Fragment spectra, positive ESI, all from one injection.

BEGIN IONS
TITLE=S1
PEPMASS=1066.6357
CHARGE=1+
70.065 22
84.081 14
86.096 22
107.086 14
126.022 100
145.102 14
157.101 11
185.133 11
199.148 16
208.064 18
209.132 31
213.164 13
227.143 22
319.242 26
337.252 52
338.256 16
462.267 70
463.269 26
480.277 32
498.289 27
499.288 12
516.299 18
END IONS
By mass alone: 157.101 C12H13+, 145.102 C11H13+, 107.086 C8H11+, 86.096 C5H12N+, 84.081 C5H10N+, 70.065 C4H8N+. Eluted at 5.6 min.

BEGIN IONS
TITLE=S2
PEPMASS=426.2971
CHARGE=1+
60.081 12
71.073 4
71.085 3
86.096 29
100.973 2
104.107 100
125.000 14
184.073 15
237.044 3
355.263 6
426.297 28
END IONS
Tentatively the lipid LPC O-12:0 (C20H44NO6P, [M+H]+). Confidence 0.63. Eluted at 6.5 min.
Fragment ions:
  426.297 C20H45NO6P+ (precursor)
  184.073 C5H15NO4P+
  125.000 C2H6O4P+
  104.107 C5H14NO+
  86.096 C5H12N+
  60.081 C3H10N+

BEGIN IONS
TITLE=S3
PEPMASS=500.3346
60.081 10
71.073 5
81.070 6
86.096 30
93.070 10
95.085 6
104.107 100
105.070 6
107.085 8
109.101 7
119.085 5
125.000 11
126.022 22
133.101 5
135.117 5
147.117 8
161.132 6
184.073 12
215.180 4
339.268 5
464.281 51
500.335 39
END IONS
Tentative composition C28H47NNaO5+. This ion alone may not settle the call. Confidence 0.84. Eluted at 6.6 min.
Fragment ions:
  500.335 C28H47NNaO5+ (precursor)
  339.268 C24H35O+ loss of C4H12NNaO4
  215.180 C16H23+
  184.073 C10H11NNaO+
  161.132 C12H17+
  147.117 C11H15+
  135.117 C10H15+
  133.101 C10H13+
  119.085 C9H11+
  109.101 C8H13+
  107.085 C8H11+
  105.070 C8H9+
  104.107 C5H14NO+
  95.085 C7H11+
  93.070 C7H9+
  86.096 C5H12N+
  81.070 C6H9+
  60.081 C3H10N+

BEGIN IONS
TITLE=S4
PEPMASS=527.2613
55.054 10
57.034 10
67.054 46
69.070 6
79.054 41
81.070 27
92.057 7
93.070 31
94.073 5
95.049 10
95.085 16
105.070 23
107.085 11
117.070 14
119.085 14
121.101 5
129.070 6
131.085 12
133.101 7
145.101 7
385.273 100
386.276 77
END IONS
By mass alone: 145.101 C11H13+, 133.101 C10H13+, 131.085 C10H11+, 129.070 C10H9+, 121.101 C9H13+, 119.085 C9H11+, 117.070 C9H9+, 107.085 C8H11+, 105.070 C8H9+, 95.085 C7H11+, 95.049 C6H7O+, 93.070 C7H9+, 81.070 C6H9+, 79.054 C6H7+, 69.070 C5H9+, 67.054 C5H7+, 57.034 C3H5O+, 55.054 C4H7+. Eluted at 7.2 min.

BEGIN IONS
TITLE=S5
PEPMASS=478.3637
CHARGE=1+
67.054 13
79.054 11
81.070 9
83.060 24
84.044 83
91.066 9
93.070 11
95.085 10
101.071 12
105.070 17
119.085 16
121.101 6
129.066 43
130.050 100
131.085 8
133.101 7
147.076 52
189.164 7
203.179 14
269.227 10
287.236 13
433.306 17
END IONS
C27H48N3O4+; most likely C27H44N2O4 as [M+NH4]+. No structure assigned. Class: Carboxylic acids and derivatives. Confidence 0.90. Eluted at 7.7 min.
Fragment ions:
  433.306 C25H41N2O4+ loss of C2H7N
  287.236 C20H31O+ loss of C7H17N3O3
  203.179 C15H23+
  189.164 C14H21+
  147.076 C5H11N2O3+
  133.101 C10H13+
  131.085 C10H11+
  130.050 C5H8NO3+
  129.066 C5H9N2O2+
  121.101 C9H13+
  119.085 C9H11+
  105.070 C8H9+
  101.071 C4H9N2O+
  95.085 C7H11+
  93.070 C7H9+
  84.044 C4H6NO+
  83.060 C4H7N2+
  81.070 C6H9+
  79.054 C6H7+
  67.054 C5H7+

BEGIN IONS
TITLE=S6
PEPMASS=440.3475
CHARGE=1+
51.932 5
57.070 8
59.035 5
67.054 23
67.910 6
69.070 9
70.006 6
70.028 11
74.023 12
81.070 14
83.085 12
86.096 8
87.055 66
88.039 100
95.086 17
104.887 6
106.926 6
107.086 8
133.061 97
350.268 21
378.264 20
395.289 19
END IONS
C24H46N3O4+; most likely C24H42N2O4 as [M+NH4]+. No structure assigned. Confidence 0.77. Eluted at 7.7 min.
Fragment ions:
  395.289 C22H39N2O4+ loss of C2H7N
  350.268 C21H36NO3+ loss of C3H10N2O
  133.061 C4H9N2O3+
  107.086 C8H11+
  95.086 C7H11+
  88.039 C3H6NO2+
  87.055 C3H7N2O+
  86.096 C5H12N+
  83.085 C6H11+
  81.070 C6H9+
  74.023 C2H4NO2+
  70.028 C3H4NO+
  69.070 C5H9+
  67.054 C5H7+
  57.070 C4H9+

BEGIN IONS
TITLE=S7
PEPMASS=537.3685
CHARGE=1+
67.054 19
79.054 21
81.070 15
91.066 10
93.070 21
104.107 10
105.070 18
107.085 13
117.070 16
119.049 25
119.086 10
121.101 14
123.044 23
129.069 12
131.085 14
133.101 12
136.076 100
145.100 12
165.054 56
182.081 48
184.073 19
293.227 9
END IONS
By mass alone: 145.100 C11H13+, 136.076 C8H10NO+, 133.101 C10H13+, 131.085 C10H11+, 129.069 C10H9+, 123.044 C7H7O2+, 121.101 C9H13+, 119.086 C9H11+, 117.070 C9H9+, 107.085 C8H11+, 105.070 C8H9+, 104.107 C5H14NO+, 93.070 C7H9+, 81.070 C6H9+, 79.054 C6H7+, 67.054 C5H7+. Candidate ion formulas, none certain: C33H49N2O4+ (score 0.41, explains 97%). Eluted at 7.9 min.

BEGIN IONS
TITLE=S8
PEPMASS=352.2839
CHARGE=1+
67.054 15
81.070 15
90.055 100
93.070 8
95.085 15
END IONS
Probably FA 18:2 amide of alanine, C21H37NO3, as [M+H]+. Confidence 0.84. Eluted at 8.2 min.
Fragment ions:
  95.085 C7H11+
  93.070 C7H9+
  90.055 C3H8NO2+
  81.070 C6H9+
  67.054 C5H7+

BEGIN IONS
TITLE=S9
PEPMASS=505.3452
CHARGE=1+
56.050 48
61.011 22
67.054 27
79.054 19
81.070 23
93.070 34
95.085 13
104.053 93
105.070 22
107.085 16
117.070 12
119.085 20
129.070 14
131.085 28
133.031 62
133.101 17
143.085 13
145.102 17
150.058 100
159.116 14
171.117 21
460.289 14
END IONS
Tentative composition C29H49N2O3S+. Confidence 0.82. Eluted at 8.3 min.
Fragment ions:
  460.289 C27H42NO3S+ loss of C2H7N
  171.117 C13H15+
  159.116 C12H15+
  150.058 C5H12NO2S+
  145.102 C11H13+
  143.085 C11H11+
  133.101 C10H13+
  133.031 C5H9O2S+
  131.085 C10H11+
  129.070 C10H9+
  119.085 C9H11+
  117.070 C9H9+
  107.085 C8H11+
  105.070 C8H9+
  104.053 C4H10NS+
  95.085 C7H11+
  93.070 C7H9+
  81.070 C6H9+
  79.054 C6H7+
  67.054 C5H7+
  61.011 C2H5S+
  56.050 C3H6N+

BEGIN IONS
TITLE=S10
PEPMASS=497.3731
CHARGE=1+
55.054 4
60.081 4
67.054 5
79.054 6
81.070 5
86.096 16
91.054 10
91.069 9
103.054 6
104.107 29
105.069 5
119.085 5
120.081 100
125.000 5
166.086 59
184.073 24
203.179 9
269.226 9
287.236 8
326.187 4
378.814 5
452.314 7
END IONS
Tentatively the lipid FA 22:4 amide of phenylalanine (C31H45NO3, [M+NH4]+). Confidence 0.69. Eluted at 8.6 min.
Fragment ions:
  452.314 C29H42NO3+ loss of C2H7N
  287.236 C20H31O+
  269.226 C20H29+
  203.179 C15H23+
  166.086 C9H12NO2+
  120.081 C8H10N+
  119.085 C9H11+
  105.069 C8H9+
  104.107 C5H14NO+
  103.054 C8H7+
  91.054 C7H7+
  86.096 C5H12N+
  81.070 C6H9+
  79.054 C6H7+
  67.054 C5H7+
  60.081 C3H10N+

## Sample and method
Species: Mus musculus
MS platform: Q Exactive
Extract: 70% methanol
Material: duodenum
Genotype: wild type
Study: BAAT knockout mouse metabolome
MassIVE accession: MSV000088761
